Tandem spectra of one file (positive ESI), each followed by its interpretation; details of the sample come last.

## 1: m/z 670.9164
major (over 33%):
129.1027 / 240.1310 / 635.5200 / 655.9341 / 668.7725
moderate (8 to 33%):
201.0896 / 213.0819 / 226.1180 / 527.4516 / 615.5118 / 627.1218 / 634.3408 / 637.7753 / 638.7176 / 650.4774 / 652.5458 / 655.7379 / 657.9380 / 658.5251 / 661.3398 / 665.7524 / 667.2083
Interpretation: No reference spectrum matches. No confident formula. Fragments with one fitting formula: 129.1027 C6H13N2O+. The spectrum may be mixed. It comes off at 467 s. Collision energy 15.

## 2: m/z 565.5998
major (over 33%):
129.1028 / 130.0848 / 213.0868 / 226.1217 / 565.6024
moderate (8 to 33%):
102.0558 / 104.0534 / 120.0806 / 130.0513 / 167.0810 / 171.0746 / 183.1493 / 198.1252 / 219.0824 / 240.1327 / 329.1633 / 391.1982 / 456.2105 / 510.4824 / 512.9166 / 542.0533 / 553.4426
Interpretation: Reads as multiply charged ion. Another ion of the same compound would help confirm this. (p = 0.90) The spectrum may be mixed. It comes off at 468 s. Collision energy 15.

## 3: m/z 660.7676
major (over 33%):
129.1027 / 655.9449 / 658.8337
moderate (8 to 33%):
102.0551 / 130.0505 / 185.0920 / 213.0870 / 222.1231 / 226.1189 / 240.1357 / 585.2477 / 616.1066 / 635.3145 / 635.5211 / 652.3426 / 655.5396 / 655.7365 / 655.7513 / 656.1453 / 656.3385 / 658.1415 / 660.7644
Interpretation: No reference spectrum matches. No confident formula. Fragments with one fitting formula: 130.0505 C5H8NO3+, 129.1027 C6H13N2O+, 102.0551 C4H8NO2+. The spectrum may be mixed. It comes off at 475 s. Collision energy 15.

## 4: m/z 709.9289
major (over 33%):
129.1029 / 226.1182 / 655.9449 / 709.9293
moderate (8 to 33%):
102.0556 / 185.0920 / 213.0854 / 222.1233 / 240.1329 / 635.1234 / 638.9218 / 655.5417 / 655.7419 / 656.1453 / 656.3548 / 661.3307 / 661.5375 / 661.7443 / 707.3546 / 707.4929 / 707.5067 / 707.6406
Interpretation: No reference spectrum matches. No confident formula. Fragments with one fitting formula: 129.1029 C6H13N2O+, 102.0556 C4H8NO2+. The spectrum may be mixed. It comes off at 477 s. Collision energy 15.

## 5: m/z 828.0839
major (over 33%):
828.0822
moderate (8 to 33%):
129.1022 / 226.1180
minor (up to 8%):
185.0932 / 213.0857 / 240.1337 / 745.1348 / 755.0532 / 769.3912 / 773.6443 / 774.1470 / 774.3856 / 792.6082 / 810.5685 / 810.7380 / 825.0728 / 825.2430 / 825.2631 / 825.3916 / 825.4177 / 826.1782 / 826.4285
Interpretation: Reads as multiply charged ion. Another ion of the same compound would help confirm this. (p = 0.90) The spectrum may be mixed. It comes off at 479 s. Collision energy 15.

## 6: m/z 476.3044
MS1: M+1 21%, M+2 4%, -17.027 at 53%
major (over 33%):
133.0864 [C6H13O3+] / 177.1117 [C8H17O4+] / 459.2775
moderate (8 to 33%):
460.2839
minor (up to 8%):
110.0711 / 117.0913 / 134.0907 / 156.0762 / 178.1158 / 195.1257 / 221.1372 / 265.1630 / 283.1688 / 327.2014 [C14H31O8+] / 371.2236 / 415.2478 / 415.2622 / 461.2873
Interpretation: [M+NH4]+ of C20H42O11; probably decaethylene glycol, OCCOCCOCCOCCOCCOCCOCCOCCOCCOCCO or a near isomer. A better scan would help confirm this. (p = 0.71). It comes off at 480 s. Collision energy 15.
Possible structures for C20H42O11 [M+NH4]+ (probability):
decaethylene glycol, OCCOCCOCCOCCOCCOCCOCCOCCOCCOCCO 0.33
none of these 0.67

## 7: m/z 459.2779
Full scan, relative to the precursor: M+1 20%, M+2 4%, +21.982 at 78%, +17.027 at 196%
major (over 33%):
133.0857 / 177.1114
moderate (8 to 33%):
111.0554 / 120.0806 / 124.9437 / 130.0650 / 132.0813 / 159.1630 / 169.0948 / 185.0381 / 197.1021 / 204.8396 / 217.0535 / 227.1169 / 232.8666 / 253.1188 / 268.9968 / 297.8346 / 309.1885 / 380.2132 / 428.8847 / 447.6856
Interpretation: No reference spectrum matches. No confident formula. Fragments with one fitting formula: 132.0813 C9H10N+, 130.0650 C9H8N+, 120.0806 C8H10N+, 111.0554 C5H7N2O+. It comes off at 483 s. Collision energy 15.

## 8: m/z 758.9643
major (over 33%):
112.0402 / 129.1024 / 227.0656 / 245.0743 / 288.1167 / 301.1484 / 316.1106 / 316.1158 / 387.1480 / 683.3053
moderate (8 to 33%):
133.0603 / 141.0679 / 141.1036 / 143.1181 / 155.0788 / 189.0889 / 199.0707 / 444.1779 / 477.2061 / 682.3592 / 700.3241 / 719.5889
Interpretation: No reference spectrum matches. No confident formula. Fragments with one fitting formula: 143.1181 C7H15N2O+, 129.1024 C6H13N2O+, 112.0402 C5H6NO2+. The spectrum may be mixed. It comes off at 485 s. Collision energy 15.

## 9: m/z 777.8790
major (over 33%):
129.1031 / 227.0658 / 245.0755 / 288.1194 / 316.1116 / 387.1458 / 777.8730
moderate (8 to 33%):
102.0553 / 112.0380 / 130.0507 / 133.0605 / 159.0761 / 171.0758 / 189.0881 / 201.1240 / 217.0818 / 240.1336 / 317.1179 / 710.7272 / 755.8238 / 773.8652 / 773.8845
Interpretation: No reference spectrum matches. No confident formula. Fragments with one fitting formula: 171.0758 C7H11N2O3+, 159.0761 C6H11N2O3+, 130.0507 C5H8NO3+, 129.1031 C6H13N2O+, 102.0553 C4H8NO2+. The spectrum may be mixed. It comes off at 488 s. Collision energy 15.

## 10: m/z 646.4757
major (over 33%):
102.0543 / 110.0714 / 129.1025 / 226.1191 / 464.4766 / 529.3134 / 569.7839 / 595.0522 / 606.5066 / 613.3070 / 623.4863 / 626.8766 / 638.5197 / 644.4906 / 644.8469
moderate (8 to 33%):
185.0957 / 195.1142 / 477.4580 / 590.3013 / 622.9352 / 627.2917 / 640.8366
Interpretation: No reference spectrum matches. No confident formula. Fragments with one fitting formula: 129.1025 C6H13N2O+, 102.0543 C4H8NO2+. The spectrum may be mixed. It comes off at 489 s. Collision energy 15.

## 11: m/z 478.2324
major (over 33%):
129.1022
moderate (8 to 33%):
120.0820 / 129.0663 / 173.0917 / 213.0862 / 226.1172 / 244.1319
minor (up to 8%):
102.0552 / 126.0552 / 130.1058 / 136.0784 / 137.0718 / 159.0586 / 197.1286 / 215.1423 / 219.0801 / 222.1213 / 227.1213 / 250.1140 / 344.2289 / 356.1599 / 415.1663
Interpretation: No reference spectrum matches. No confident formula. Fragments with one fitting formula: 173.0917 C7H13N2O3+, 102.0552 C4H8NO2+. The spectrum may be mixed. It comes off at 492 s. Collision energy 15.

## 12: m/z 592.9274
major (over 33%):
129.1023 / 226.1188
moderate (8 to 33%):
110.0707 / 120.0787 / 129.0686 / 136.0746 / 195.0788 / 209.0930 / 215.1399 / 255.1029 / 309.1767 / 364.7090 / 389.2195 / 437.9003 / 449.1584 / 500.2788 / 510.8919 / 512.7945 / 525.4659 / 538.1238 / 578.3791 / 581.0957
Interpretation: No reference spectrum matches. No confident formula. Fragments with one fitting formula: 110.0707 C5H8N3+. The spectrum may be mixed. It comes off at 495 s. Collision energy 15.

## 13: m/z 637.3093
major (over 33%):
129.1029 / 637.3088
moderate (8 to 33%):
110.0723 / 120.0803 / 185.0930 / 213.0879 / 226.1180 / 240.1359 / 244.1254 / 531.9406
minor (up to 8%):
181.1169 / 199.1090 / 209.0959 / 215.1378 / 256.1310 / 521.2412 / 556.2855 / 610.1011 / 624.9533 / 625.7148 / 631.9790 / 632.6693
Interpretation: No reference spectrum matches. No confident formula. Fragments with one fitting formula: 129.1029 C6H13N2O+, 120.0803 C8H10N+. The spectrum may be mixed. It comes off at 495 s. Collision energy 15.

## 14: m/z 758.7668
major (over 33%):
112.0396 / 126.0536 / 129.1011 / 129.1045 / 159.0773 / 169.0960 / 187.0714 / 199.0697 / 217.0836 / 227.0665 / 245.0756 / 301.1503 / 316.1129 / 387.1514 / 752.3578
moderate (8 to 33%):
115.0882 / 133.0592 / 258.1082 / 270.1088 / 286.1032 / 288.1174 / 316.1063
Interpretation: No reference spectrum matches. No confident formula. Fragments with one fitting formula: 112.0396 C5H6NO2+. The spectrum may be mixed. It comes off at 497 s. Collision energy 15.

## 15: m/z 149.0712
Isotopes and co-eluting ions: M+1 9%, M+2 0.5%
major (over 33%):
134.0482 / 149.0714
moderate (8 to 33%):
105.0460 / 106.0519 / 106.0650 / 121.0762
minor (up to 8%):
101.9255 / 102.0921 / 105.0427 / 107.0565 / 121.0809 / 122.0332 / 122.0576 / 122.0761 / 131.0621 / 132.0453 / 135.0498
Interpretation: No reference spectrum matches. No confident formula. Neutral losses: CO to 121.0762, HNCO to 106.0650. Fragments with one fitting formula: 121.0762 C7H9N2+, 106.0650 C7H8N+. It comes off at 501 s. Collision energy 15.

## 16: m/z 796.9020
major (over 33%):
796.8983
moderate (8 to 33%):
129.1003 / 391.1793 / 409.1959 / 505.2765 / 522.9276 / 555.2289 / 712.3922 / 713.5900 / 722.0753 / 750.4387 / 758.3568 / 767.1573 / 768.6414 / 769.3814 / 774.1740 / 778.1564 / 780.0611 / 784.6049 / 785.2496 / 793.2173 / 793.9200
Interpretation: Reads as multiply charged ion. Another ion of the same compound would help confirm this. (p = 0.90) The spectrum may be mixed. It comes off at 508 s. Collision energy 15.

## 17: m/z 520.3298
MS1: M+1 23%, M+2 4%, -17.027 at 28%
major (over 33%):
133.0862 [C6H13O3+ (*CCOCCOCCO)] / 503.3042 [C22H47O12+ (NH3 lost)]
moderate (8 to 33%):
134.0894 / 177.1114 [C8H17O4+ (*CCOCCOCCOCCO)] / 221.1385 [C10H21O5+ (*CCOCCOCCOCCOCCO)] / 504.3068 / 520.3276 [C22H50NO12+ (precursor)]
minor (up to 8%):
110.0714 / 117.0916 / 129.1044 / 131.0696 [C6H11O3+] / 162.0347 / 175.0963 / 178.1160 / 265.1644 / 283.1779 / 309.1895 / 353.2148 / 371.2291 / 415.2556 [C18H39O10+ (*OCCOCCOCCOCCOCCOCCOCCOCCOCCO)] / 459.2747 / 505.3120
Interpretation: [M+NH4]+ of C22H46O12, probably undecaethylene glycol, OCCOCCOCCOCCOCCOCCOCCOCCOCCOCCOCCO. Class: Organooxygen compounds. (p = 0.83). It comes off at 509 s. Collision energy 15.
Possible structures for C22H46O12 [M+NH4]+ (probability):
undecaethylene glycol, OCCOCCOCCOCCOCCOCCOCCOCCOCCOCCOCCO 0.83
none of these 0.17

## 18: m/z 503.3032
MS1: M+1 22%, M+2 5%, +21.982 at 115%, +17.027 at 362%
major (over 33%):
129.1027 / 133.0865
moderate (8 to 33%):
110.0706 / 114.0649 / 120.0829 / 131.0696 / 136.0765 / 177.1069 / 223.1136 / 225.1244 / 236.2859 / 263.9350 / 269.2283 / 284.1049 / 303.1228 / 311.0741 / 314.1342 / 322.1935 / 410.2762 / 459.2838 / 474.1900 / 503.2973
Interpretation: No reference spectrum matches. No confident formula. Fragments with one fitting formula: 136.0765 C8H10NO+, 133.0865 C6H13O3+, 129.1027 C6H13N2O+, 110.0706 C5H8N3+. It comes off at 510 s. Collision energy 15.

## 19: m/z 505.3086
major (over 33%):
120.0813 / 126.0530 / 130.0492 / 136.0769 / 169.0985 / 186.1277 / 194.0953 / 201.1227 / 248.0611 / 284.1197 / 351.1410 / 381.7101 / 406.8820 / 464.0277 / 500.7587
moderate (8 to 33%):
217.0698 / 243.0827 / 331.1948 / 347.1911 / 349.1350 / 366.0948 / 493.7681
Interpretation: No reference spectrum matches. No confident formula. Fragments with one fitting formula: 130.0492 C5H8NO3+, 120.0813 C8H10N+. The spectrum may be mixed. It comes off at 516 s. Collision energy 15.

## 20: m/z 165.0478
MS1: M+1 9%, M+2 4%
major (over 33%):
107.0742 / 131.0599 [C8H7N2+ (H2S lost)] / 132.0692 [C8H8N2+•] / 150.0249 [C7H6N2S+•] / 165.0496 [C8H9N2S+ (precursor)]
moderate (8 to 33%):
107.0677 / 115.0567 / 133.0764 [C8H9N2+ (S lost)] / 151.0296 / 152.1367 / 163.0331
minor (up to 8%):
106.0644 [C7H8N+ (CHNS lost)] / 120.9764 / 123.9563 / 126.0968 / 127.0524 / 129.8498 / 149.0061 / 149.0150 / 152.0136 / 163.1289
Interpretation: Ion C8H9N2S+, likely [M+H]+ of C8H8N2S; structure open. (p = 0.73). It comes off at 518 s. Collision energy 15.
Possible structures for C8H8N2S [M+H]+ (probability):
4-methyl-1,3-dihydrobenzimidazole-2-thione, Cc1cccc2[nH]c(=S)[nH]c12 0.34
5-methyl-1,3-dihydrobenzimidazole-2-thione, Cc1ccc2[nH]c(=S)[nH]c2c1 0.23
5-methyl-1,2-dihydroindazole-3-thione, Cc1ccc2[nH][nH]c(=S)c2c1 0.03
none of these 0.40

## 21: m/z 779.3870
major (over 33%):
779.3873 [C33H56N8NaO12+ (precursor)]
moderate (8 to 33%):
490.2974 / 536.3053 / 619.3391 / 665.3452 / 690.3755 / 762.3591 / 763.3691 [C33H54N7NaO12+•]
minor (up to 8%):
377.2204 / 423.2211 / 491.3055 / 620.3435 / 647.3265 / 647.3410 / 648.3391 / 666.3545 / 691.3698 [C33H51N6O10+ (H5N2NaO2 lost)] / 708.3447 / 734.3665 [C32H53N7NaO11+ (CH3NO lost)] / 736.1262 / 762.3757 / 765.8499
Interpretation: Best ion formula, uncertain: C33H56N8NaO12+. (p = 0.50) The spectrum may be mixed. It comes off at 523 s. Collision energy 15.

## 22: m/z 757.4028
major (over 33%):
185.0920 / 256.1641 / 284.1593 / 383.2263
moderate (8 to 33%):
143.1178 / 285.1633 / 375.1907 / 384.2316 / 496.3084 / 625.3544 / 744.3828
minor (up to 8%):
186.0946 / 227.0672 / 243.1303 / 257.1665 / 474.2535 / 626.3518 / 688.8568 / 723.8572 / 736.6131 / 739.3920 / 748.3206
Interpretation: Reads as siloxane background ion. A better scan would help confirm this. (p = 0.93) The spectrum may be mixed. It comes off at 525 s. Collision energy 15.

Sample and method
Acquired on: Waters SYNAPT G2-S
